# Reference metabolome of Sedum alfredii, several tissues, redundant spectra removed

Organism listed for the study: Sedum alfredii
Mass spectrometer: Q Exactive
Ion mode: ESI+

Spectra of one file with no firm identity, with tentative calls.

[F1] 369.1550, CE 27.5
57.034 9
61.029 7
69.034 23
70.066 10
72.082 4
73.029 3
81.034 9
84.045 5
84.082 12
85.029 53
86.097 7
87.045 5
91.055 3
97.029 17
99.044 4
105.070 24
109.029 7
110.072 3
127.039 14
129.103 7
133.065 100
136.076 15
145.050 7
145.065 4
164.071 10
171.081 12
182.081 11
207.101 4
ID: Fragments with one fitting formula: 136.076 C8H10NO+, 129.103 C6H13N2O+, 127.039 C6H7O3+, 109.029 C6H5O2+, 105.070 C8H9+, 97.029 C5H5O2+, 86.097 C5H12N+, 85.029 C4H5O2+, 84.082 C5H10N+, 81.034 C5H5O+. No confident formula. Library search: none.

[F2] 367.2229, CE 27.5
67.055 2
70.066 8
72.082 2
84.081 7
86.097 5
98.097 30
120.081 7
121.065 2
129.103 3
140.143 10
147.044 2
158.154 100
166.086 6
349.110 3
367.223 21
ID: Ranked ion formulas (unconfirmed): C19H31N2O5+ 0.64. The first would be C19H30N2O5 as [M+H]+. Assuming C19H31N2O5+: fragments: 166.086 C9H12NO2+, 158.154 C9H20NO+, 140.143 C9H18N+, 120.081 C8H10N+, 98.097 C6H12N+, 86.097 C5H12N+, 84.081 C5H10N+, 70.066 C4H8N+. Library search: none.

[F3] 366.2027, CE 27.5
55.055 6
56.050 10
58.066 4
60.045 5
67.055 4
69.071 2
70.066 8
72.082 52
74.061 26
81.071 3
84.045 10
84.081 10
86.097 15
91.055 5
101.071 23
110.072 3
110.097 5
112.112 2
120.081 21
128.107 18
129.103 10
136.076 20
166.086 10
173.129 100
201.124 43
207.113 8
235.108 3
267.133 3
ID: Tentatively Thr-Val-Phe, CC(C)C(NC(=O)C(N)C(C)O)C(=O)NC(Cc1ccccc1)C(=O)O or a related isomer (C18H27N3O5, [M+H]+). Likely class: Polypeptides. Estimated probability 0.59.
Peak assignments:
- 207.113: C11H15N2O2+ (C7H13NO3 lost)
- 201.124: C9H17N2O3+ (C9H11NO2 lost)
- 173.129: C8H17N2O2+ (C10H11NO3 lost)
- 166.086: C9H12NO2+
- 136.076: C8H10NO+
- 129.103: C6H13N2O+
- 128.107: C7H14NO+
- 120.081: C8H10N+
- 110.097: C7H12N+
- 101.071: C4H9N2O+
- 91.055: C7H7+
- 86.097: C5H12N+
- 84.081: C5H10N+
- 84.045: C4H6NO+
- 74.061: C3H8NO+
- 72.082: C4H10N+
- 70.066: C4H8N+
- 60.045: C2H6NO+
- 58.066: C3H8N+
- 56.050: C3H6N+
- 55.055: C4H7+
Candidates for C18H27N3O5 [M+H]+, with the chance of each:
- Thr-Val-Phe, CC(C)C(NC(=O)C(N)C(C)O)C(=O)NC(Cc1ccccc1)C(=O)O (0.59)
- Val-Thr-Phe, CC(C)C(N)C(=O)NC(C(=O)NC(Cc1ccccc1)C(=O)O)C(C)O (0.03)
- none of these (0.38)

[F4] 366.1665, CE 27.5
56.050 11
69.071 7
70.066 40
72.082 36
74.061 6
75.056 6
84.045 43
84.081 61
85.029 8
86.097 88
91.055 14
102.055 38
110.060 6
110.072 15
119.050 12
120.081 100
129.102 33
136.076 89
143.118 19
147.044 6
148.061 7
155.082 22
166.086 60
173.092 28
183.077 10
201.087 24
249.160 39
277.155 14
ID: Tentatively Glu-Ala-Phe, CC(NC(=O)C(N)CCC(=O)O)C(=O)NC(Cc1ccccc1)C(=O)O or a related isomer (C17H23N3O6, [M+H]+). Estimated probability 0.52.
Peak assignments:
- 277.155: C15H21N2O3+ (C2H3NO3 lost)
- 249.160: C14H21N2O2+ (C3H3NO4 lost)
- 201.087: C8H13N2O4+ (C9H11NO2 lost)
- 183.077: C8H11N2O3+ (C9H13NO3 lost)
- 173.092: C7H13N2O3+ (C10H11NO3 lost)
- 166.086: C9H12NO2+
- 155.082: C7H11N2O2+
- 148.061: C5H10NO4+
- 147.044: C9H7O2+
- 143.118: C7H15N2O+
- 136.076: C8H10NO+
- 129.102: C6H13N2O+
- 120.081: C8H10N+
- 119.050: C8H7O+
- 110.072: C5H8N3+
- 110.060: C6H8NO+
- 102.055: C4H8NO2+
- 91.055: C7H7+
- 86.097: C5H12N+
- 85.029: C4H5O2+
- 84.081: C5H10N+
- 84.045: C4H6NO+
- 75.056: C2H7N2O+
- 74.061: C3H8NO+
- 72.082: C4H10N+
- 70.066: C4H8N+
- 69.071: C5H9+
- 56.050: C3H6N+
Candidates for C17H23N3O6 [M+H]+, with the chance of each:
- Glu-Ala-Phe, CC(NC(=O)C(N)CCC(=O)O)C(=O)NC(Cc1ccccc1)C(=O)O (0.42)
- none of these (0.58)

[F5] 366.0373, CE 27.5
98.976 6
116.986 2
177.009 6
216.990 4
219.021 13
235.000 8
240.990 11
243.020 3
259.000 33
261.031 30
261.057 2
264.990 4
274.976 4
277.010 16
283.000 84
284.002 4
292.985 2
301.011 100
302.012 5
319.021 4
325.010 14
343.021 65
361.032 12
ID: Likely metal adduct ion. Estimated probability 0.53.

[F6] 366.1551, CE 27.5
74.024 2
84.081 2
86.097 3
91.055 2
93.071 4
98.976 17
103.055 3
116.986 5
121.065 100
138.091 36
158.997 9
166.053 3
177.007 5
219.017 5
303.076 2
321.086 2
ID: Tentative composition C18H24NO7+. This spectrum alone may not be enough to confirm it. Estimated probability 0.67.
Peak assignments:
- 121.065: C8H9O+
- 93.071: C7H9+

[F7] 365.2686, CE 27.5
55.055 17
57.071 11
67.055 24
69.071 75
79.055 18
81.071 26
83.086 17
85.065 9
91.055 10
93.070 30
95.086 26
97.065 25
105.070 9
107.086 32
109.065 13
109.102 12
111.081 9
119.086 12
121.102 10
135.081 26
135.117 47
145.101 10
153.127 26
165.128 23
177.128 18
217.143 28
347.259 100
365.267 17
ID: C22H37O4+; most likely C22H36O4 as [M+H]+. No structure assigned. Estimated probability 0.71.
Peak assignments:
- 365.267: C22H37O4+ precursor
- 347.259: C22H35O3+ (H2O lost)
- 217.143: C11H21O4+ (C11H16 lost)
- 177.128: C12H17O+ (C10H20O3 lost)
- 165.128: C11H17O+
- 153.127: C10H17O+
- 145.101: C11H13+
- 135.117: C10H15+
- 135.081: C9H11O+
- 121.102: C9H13+
- 119.086: C9H11+
- 111.081: C7H11O+
- 109.102: C8H13+
- 109.065: C7H9O+
- 107.086: C8H11+
- 105.070: C8H9+
- 97.065: C6H9O+
- 95.086: C7H11+
- 93.070: C7H9+
- 91.055: C7H7+
- 85.065: C5H9O+
- 83.086: C6H11+
- 81.071: C6H9+
- 79.055: C6H7+
- 69.071: C5H9+
- 67.055: C5H7+
- 57.071: C4H9+
- 55.055: C4H7+

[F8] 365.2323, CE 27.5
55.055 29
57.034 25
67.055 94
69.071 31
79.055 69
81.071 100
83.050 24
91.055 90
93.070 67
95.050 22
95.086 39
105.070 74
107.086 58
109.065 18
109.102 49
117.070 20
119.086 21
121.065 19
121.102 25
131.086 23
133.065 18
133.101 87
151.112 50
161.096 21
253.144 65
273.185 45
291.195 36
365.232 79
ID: Fragments with one fitting formula: 151.112 C10H15O+, 133.101 C10H13+, 133.065 C9H9O+, 131.086 C10H11+, 121.102 C9H13+, 121.065 C8H9O+, 119.086 C9H11+, 117.070 C9H9+, 109.102 C8H13+, 109.065 C7H9O+, 107.086 C8H11+, 105.070 C8H9+, 95.086 C7H11+, 95.050 C6H7O+, 93.070 C7H9+, 91.055 C7H7+, 83.050 C5H7O+, 81.071 C6H9+, 79.055 C6H7+. Possible markers: 91.055 (benzyl or tropylium). No confident formula. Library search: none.

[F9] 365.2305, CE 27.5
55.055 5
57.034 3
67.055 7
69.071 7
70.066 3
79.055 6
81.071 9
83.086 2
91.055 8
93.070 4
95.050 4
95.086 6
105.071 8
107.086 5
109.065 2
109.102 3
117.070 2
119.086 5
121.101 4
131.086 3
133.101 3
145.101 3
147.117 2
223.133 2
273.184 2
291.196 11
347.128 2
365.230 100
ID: Fragments with one fitting formula: 147.117 C11H15+, 145.101 C11H13+, 133.101 C10H13+, 131.086 C10H11+, 121.101 C9H13+, 119.086 C9H11+, 117.070 C9H9+, 109.102 C8H13+, 109.065 C7H9O+, 107.086 C8H11+, 105.071 C8H9+, 95.086 C7H11+, 95.050 C6H7O+, 93.070 C7H9+, 91.055 C7H7+, 83.086 C6H11+, 81.071 C6H9+, 79.055 C6H7+, 70.066 C4H8N+. Possible markers: 91.055 (benzyl or tropylium), 70.066 (proline immonium). No confident formula. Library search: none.

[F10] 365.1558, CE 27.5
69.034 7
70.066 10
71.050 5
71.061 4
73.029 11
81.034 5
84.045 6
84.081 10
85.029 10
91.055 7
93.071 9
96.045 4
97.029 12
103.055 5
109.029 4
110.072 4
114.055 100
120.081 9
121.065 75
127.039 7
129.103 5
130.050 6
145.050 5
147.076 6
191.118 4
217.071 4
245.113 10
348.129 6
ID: Ranked ion formulas (unconfirmed): C14H25N2O9+ 0.87. The first would be C14H24N2O9 as [M+H]+. Assuming C14H25N2O9+: peaks explained: 348.129 C14H22NO9+, 245.113 C10H17N2O5+, 147.076 C5H11N2O3+, 145.050 C6H9O4+, 130.050 C5H8NO3+, 129.103 C6H13N2O+, 127.039 C6H7O3+, 121.065 C8H9O+, 120.081 C8H10N+, 114.055 C5H8NO2+, 109.029 C6H5O2+, 103.055 C8H7+, 97.029 C5H5O2+, 96.045 C5H6NO+, 93.071 C7H9+, 91.055 C7H7+, 85.029 C4H5O2+, 84.081 C5H10N+, 84.045 C4H6NO+, 81.034 C5H5O+, 73.029 C3H5O2+, 71.050 C4H7O+, 70.066 C4H8N+, 69.034 C4H5O+. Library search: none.

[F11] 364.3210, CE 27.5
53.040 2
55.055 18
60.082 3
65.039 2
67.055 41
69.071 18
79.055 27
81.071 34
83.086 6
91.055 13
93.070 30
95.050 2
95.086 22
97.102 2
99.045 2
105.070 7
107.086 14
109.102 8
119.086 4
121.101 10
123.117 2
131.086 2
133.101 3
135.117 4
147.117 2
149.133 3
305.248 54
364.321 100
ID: C23H42NO2+; most likely C23H42NO2 as [M]+. No structure assigned. Likely class: Organonitrogen compounds. Estimated probability 0.85.
Peak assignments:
- 364.321: C23H42NO2+ precursor
- 305.248: C20H33O2+ (C3H9N lost)
- 149.133: C11H17+
- 135.117: C10H15+
- 133.101: C10H13+
- 131.086: C10H11+
- 121.101: C9H13+
- 119.086: C9H11+
- 109.102: C8H13+
- 107.086: C8H11+
- 105.070: C8H9+
- 99.045: C5H7O2+
- 95.086: C7H11+
- 93.070: C7H9+
- 91.055: C7H7+
- 83.086: C6H11+
- 81.071: C6H9+
- 79.055: C6H7+
- 69.071: C5H9+
- 67.055: C5H7+
- 60.082: C3H10N+
- 55.055: C4H7+
- 53.040: C4H5+

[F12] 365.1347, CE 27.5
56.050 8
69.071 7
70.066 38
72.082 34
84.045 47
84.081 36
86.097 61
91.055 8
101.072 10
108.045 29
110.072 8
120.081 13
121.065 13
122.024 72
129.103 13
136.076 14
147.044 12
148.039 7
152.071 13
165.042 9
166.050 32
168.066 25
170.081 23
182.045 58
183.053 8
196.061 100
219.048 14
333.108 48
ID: Tentative composition C17H21N2O7+. Estimated probability 0.57.
Peak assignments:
- 333.108: C16H17N2O6+ (CH4O lost)
- 196.061: C9H10NO4+ (C8H11NO3 lost)
- 182.045: C8H8NO4+ (C9H13NO3 lost)
- 170.081: C8H12NO3+ (C9H9NO4 lost)
- 168.066: C8H10NO3+ (C9H11NO4 lost)
- 166.050: C8H8NO3+ (C9H13NO4 lost)
- 152.071: C8H10NO2+
- 148.039: C8H6NO2+
- 147.044: C9H7O2+
- 136.076: C8H10NO+
- 129.103: C6H13N2O+
- 122.024: C6H4NO2+
- 121.065: C8H9O+
- 120.081: C8H10N+
- 108.045: C6H6NO+
- 101.072: C4H9N2O+
- 91.055: C7H7+
- 86.097: C5H12N+
- 84.081: C5H10N+
- 84.045: C4H6NO+
- 72.082: C4H10N+
- 70.066: C4H8N+
- 69.071: C5H9+
- 56.050: C3H6N+

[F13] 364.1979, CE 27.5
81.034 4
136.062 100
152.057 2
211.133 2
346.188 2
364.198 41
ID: Tentative composition C17H26N5O4+. Estimated probability 0.66.

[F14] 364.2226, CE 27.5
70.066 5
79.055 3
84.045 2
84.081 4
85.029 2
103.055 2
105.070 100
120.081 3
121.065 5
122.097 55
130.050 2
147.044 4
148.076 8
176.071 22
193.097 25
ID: Fragments with one fitting formula: 122.097 C8H12N+, 121.065 C8H9O+, 105.070 C8H9+. Ranked ion formulas (unconfirmed): C19H30N3O4+ 0.14. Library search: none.

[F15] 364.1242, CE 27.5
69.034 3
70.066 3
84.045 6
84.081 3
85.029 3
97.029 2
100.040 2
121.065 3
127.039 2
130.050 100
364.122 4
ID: Tentative composition C14H22NO10+. Estimated probability 0.61.
Peak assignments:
- 364.122: C14H22NO10+ precursor
- 130.050: C5H8NO3+
- 84.045: C4H6NO+

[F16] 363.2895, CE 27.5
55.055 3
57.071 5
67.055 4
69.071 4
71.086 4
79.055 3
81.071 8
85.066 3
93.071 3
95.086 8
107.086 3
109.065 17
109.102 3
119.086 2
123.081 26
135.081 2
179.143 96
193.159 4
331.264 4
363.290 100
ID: Tentatively methyl 11-(3,4-dimethyl-5-pentylfuran-2-yl)undec-10-enoate, CCCCCc1oc(C=CCCCCCCCCC(=O)OC)c(C)c1C or a related isomer (C23H38O3, [M+H]+). Likely class: Fatty Acyls. Estimated probability 0.58.
Peak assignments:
- 363.290: C23H39O3+ precursor
- 193.159: C13H21O+ (C10H18O2 lost)
- 179.143: C12H19O+ (C11H20O2 lost)
- 123.081: C8H11O+
- 109.065: C7H9O+
- 95.086: C7H11+
- 81.071: C6H9+
- 71.086: C5H11+
- 67.055: C5H7+
- 57.071: C4H9+
Candidates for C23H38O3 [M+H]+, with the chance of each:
- methyl 11-(3,4-dimethyl-5-pentylfuran-2-yl)undec-10-enoate, CCCCCc1oc(C=CCCCCCCCCC(=O)OC)c(C)c1C (0.58)
- none of these (0.42)

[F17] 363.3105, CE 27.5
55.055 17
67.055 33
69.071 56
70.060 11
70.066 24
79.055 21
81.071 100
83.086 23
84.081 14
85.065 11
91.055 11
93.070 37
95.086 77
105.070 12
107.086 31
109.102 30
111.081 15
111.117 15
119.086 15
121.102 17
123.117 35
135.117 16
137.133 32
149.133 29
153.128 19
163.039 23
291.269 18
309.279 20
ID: Neutral losses: 3 H2O to 309.279. Fragments with one fitting formula: 153.128 C10H17O+, 149.133 C11H17+, 137.133 C10H17+, 135.117 C10H15+, 123.117 C9H15+, 121.102 C9H13+, 119.086 C9H11+, 111.117 C8H15+, 111.081 C7H11O+, 109.102 C8H13+, 107.086 C8H11+, 105.070 C8H9+, 95.086 C7H11+, 93.070 C7H9+, 91.055 C7H7+, 85.065 C5H9O+, 84.081 C5H10N+, 83.086 C6H11+, 81.071 C6H9+, 79.055 C6H7+, 70.066 C4H8N+. Possible markers: 70.066 (proline immonium). No confident formula. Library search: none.

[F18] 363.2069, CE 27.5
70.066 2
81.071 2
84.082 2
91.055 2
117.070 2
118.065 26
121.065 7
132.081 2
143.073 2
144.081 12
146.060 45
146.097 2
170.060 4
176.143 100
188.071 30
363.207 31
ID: Tentative composition C23H27N2O2+. Estimated probability 0.83.
Peak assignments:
- 363.207: C23H27N2O2+ precursor
- 188.071: C11H10NO2+ (C12H17N lost)
- 176.143: C12H18N+ (C11H9NO2 lost)
- 146.060: C9H8NO+
- 144.081: C10H10N+
- 121.065: C8H9O+
- 118.065: C8H8N+

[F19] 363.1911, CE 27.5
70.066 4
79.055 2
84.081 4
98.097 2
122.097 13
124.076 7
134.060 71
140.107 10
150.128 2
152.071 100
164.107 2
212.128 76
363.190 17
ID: Tentative composition C19H27N2O5+. Estimated probability 0.61.
Peak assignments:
- 363.190: C19H27N2O5+ precursor
- 212.128: C11H18NO3+ (C8H9NO2 lost)
- 152.071: C8H10NO2+
- 140.107: C8H14NO+
- 134.060: C8H8NO+
- 124.076: C7H10NO+
- 122.097: C8H12N+
